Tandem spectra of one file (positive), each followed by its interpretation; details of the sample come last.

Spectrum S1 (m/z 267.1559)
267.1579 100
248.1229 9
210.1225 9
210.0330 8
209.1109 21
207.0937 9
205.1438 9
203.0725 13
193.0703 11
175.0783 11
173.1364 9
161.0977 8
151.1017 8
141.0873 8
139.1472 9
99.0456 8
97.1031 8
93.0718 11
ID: Best ion formula, uncertain: C15H23O4+. A better scan would help confirm this. Observed at 154 s.

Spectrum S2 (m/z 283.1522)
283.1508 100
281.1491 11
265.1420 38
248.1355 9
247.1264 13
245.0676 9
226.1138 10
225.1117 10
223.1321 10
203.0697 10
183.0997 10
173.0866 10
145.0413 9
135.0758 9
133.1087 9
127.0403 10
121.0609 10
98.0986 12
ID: Best ion formula, uncertain: C15H23O5+. A better scan would help confirm this. Observed at 154 s.

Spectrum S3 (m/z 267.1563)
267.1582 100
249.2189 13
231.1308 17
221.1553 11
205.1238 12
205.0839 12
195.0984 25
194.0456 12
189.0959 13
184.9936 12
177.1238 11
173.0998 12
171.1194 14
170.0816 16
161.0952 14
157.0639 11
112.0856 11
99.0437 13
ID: Best ion formula, uncertain: C15H23O4+. A better scan would help confirm this. Some main peaks are unassigned, so the spectrum may be mixed. Observed at 156 s.

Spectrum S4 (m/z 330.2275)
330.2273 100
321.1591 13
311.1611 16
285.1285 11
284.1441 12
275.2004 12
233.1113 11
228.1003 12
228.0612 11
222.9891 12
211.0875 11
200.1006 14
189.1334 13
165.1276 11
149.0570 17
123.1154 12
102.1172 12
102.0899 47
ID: Best ion formula, uncertain: C17H32NO5+. A better scan would help confirm this. Observed at 157 s.

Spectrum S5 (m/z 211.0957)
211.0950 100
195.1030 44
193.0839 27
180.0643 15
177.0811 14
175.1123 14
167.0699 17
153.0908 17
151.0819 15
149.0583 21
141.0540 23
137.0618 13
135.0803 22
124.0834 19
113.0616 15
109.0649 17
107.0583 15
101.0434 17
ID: Best ion formula, uncertain: C11H15O4+. Observed at 159 s.

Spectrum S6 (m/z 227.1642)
227.1659 35 C13H23O3+ precursor
211.1293 15
210.1582 16
210.1299 8
209.1535 100 C13H21O2+
209.1142 8
208.1324 10
192.1456 8
191.1432 15 C13H19O+
151.1128 16 C10H15O+
133.1036 8
127.1124 11 C8H15O+
127.0733 7
123.0802 11 C8H11O+
111.0800 8 C7H11O+
111.0590 8
109.1002 8 C8H13+
107.0797 7
ID: Best ion formula, uncertain: C13H23O3+. Estimated probability 0.86. Observed at 162 s.

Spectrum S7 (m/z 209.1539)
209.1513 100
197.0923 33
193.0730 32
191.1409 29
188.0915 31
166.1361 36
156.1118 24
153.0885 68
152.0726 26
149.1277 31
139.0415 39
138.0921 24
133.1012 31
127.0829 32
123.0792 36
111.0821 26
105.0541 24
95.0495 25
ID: Best ion formula, uncertain: C13H21O2+. Observed at 163 s.

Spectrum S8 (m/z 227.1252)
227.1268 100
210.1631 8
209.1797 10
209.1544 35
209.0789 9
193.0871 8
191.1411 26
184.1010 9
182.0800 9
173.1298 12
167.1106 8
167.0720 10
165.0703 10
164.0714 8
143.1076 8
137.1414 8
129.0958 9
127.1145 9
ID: Best ion formula, uncertain: C12H19O4+. This spectrum alone may not be enough to confirm it. Observed at 165 s.

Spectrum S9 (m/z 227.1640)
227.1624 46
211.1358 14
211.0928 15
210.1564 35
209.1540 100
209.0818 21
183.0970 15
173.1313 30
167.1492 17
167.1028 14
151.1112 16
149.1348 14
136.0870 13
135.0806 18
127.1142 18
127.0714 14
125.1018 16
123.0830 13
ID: Best ion formula, uncertain: C13H23O3+. Some main peaks are unassigned, so the spectrum may be mixed. Observed at 167 s.

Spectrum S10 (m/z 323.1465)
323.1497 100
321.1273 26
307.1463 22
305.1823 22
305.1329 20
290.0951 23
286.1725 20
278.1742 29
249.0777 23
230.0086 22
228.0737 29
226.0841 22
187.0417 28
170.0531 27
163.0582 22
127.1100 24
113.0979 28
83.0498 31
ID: Best ion formula, uncertain: C15H24NaO6+. This spectrum alone may not be enough to confirm it. Some main peaks are unassigned, so the spectrum may be mixed. Observed at 168 s.

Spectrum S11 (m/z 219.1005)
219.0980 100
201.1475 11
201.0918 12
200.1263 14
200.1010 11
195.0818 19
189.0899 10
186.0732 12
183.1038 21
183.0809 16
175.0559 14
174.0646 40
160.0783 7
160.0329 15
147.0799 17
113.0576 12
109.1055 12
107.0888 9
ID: Precursor loses H2O to 201.0918, CH2O to 189.0899, 2 H2O to 183.0809. Observed at 169 s.

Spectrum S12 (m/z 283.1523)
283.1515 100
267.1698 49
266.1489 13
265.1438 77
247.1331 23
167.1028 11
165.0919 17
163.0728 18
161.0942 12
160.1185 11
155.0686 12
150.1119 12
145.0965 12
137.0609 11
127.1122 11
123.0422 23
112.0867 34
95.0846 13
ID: Best ion formula, uncertain: C15H23O5+. A better scan would help confirm this. Observed at 170 s.

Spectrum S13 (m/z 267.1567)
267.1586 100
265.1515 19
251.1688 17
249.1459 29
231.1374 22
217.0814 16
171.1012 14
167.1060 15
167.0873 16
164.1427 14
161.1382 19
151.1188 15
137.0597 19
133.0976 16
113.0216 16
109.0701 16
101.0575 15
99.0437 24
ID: Best ion formula, uncertain: C13H24NaO4+. This ion alone may not settle the call. Observed at 170 s.

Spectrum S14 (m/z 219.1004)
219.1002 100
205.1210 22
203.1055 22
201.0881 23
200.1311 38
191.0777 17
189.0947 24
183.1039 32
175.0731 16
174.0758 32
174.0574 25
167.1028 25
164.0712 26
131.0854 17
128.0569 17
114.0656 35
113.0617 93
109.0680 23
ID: Best ion formula, uncertain: C13H15O3+. A better scan would help confirm this. Some main peaks are unassigned, so the spectrum may be mixed. Observed at 170 s.

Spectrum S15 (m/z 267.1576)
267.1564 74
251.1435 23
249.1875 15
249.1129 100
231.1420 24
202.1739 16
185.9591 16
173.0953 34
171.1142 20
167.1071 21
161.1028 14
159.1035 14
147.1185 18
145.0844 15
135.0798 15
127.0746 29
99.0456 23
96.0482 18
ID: Best ion formula, uncertain: C15H23O4+. A better scan would help confirm this. Some main peaks are unassigned, so the spectrum may be mixed. Observed at 171 s.

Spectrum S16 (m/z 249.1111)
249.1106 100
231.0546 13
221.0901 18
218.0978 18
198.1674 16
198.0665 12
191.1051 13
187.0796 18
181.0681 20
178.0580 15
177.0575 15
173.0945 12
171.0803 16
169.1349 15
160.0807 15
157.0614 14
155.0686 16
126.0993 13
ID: Best ion formula, uncertain: C14H17O4+. A better scan would help confirm this. Some main peaks are unassigned, so the spectrum may be mixed. Observed at 172 s.

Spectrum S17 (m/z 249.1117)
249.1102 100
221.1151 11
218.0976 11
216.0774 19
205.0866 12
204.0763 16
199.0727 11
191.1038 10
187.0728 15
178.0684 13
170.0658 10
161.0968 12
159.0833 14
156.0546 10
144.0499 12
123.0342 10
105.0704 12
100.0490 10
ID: Best ion formula, uncertain: C14H17O4+. A better scan would help confirm this. Observed at 173 s.

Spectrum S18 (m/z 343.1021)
343.1004 7 C15H19O9+ precursor
341.1963 6
327.0968 4
325.1994 4
325.0894 12 C15H17O8+
311.1876 4
297.1115 7
238.0933 6
237.0922 7
225.1089 4
199.0623 6 C9H11O5+
183.0529 5
182.0532 17
181.0504 100 C9H9O4+
140.0461 8
109.0273 4 C6H5O2+
97.0276 5 C5H5O2+
95.0496 4 C6H7O+
ID: Best ion formula, uncertain: C15H19O9+. Estimated probability 0.63. Observed at 174 s.

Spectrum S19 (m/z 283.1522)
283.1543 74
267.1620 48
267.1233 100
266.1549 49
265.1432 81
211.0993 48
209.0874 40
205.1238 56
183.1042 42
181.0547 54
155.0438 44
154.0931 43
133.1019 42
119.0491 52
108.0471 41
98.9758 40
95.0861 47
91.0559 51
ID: Best ion formula, uncertain: C15H23O5+. A better scan would help confirm this. Some main peaks are unassigned, so the spectrum may be mixed. Observed at 175 s.

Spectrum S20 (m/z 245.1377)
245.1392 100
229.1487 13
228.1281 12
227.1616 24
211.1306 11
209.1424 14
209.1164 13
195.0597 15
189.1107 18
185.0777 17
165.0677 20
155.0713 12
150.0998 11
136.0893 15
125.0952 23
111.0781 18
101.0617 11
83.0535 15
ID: Best ion formula, uncertain: C12H21O5+. A better scan would help confirm this. Some main peaks are unassigned, so the spectrum may be mixed. Observed at 176 s.

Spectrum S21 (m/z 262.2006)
260.1559 14
244.1293 15
228.2152 13
228.1852 15
227.1654 100 C13H23O3+
225.1001 12
219.0550 15
209.1534 34 C13H21O2+
197.1167 16
191.1439 24 C13H19O+
189.1312 13
189.1065 11
140.1146 11
127.1144 29
127.0735 11 C7H11O2+
121.1005 12 C9H13+
113.0598 13 C6H9O2+
99.0795 14 C6H11O+
ID: Best ion formula, uncertain: C13H28NO4+. Estimated probability 0.59. Observed at 177 s.

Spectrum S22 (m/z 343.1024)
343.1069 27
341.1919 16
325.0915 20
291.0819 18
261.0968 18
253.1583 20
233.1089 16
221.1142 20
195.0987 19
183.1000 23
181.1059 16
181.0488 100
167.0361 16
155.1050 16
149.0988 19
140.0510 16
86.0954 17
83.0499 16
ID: Ranked ion formulas (unconfirmed): C16H15N4O5+ (77% of fragment height). Precursor loses H2O to 325.0915, C6H10O5 to 181.0488. Low-mass fragments fit 86.0954 C5H12N+. Observed at 177 s.

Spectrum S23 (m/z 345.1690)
328.1660 19
327.1558 58 C20H23O4+
311.1855 20
309.1743 24
295.1328 53 C19H19O3+
265.0834 17 C17H13O3+
182.0536 21
181.0482 52 C9H9O4+
177.0918 16 C11H13O2+
163.0753 74 C10H11O2+
151.0757 32 C9H11O2+
149.0585 24 C9H9O2+
145.0627 19
138.0627 26
137.0593 100 C8H9O2+
133.0644 34 C9H9O+
117.0928 18 C6H13O2+
109.0638 17 C7H9O+
ID: Ion formula C20H25O5+; adduct and structure open. Estimated probability 1.00. Observed at 180 s.
Candidates, with the chance of each: Secoisolariciresinol, COc1cc(CC(CO)C(CO)Cc2ccc(O)c(OC)c2)ccc1O as [M+H-H2O]+, p=30% | 3,4-Divanillyltetrahydrofuran, COc1cc(CC2COCC2Cc2ccc(O)c(OC)c2)ccc1O as [M+H]+, p=13% | CC=Cc1cc(OC)c(O)c(C(CO)Cc2ccc(O)c(OC)c2)c1 as [M+H]+, p=6% | C=CCC1CC2(C(C)Cc3ccc(OC)c(O)c3)OCOC2=CC1=O as [M+H]+, p=5% | COc1cc(C2Oc3c(OC)cc(CCCO)cc3C2C)ccc1O as [M+H]+, p=4% | not listed, p=42%

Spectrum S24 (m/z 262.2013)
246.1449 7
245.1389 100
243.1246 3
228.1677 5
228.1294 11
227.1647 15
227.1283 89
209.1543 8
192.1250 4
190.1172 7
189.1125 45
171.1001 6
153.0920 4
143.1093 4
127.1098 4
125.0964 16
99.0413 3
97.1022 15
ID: Best ion formula, uncertain: C13H28NO4+. A better scan would help confirm this. Some main peaks are unassigned, so the spectrum may be mixed. Observed at 181 s.

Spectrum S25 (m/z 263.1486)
246.1413 36
245.1382 79 C12H21O5+
228.1635 12
228.1306 16
227.1268 100 C12H19O4+
227.0899 10
189.1122 34 C9H17O4+
189.0649 6
185.0611 6
171.1007 11 C9H15O3+
167.0691 6 C9H11O3+
153.1328 8
153.0918 7 C9H13O2+
125.0952 16 C8H13O+
113.0631 15
108.0905 6
97.1000 7 C7H13+
93.0722 8
ID: Ion C12H23O6+, likely [M+H]+ of C12H22O6; structure open. Estimated probability 0.73. Observed at 181 s.

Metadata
MS platform: maXis
Run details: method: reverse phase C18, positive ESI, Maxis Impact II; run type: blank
Study: Lululemon clothes study
Keywords: clothes, beauty
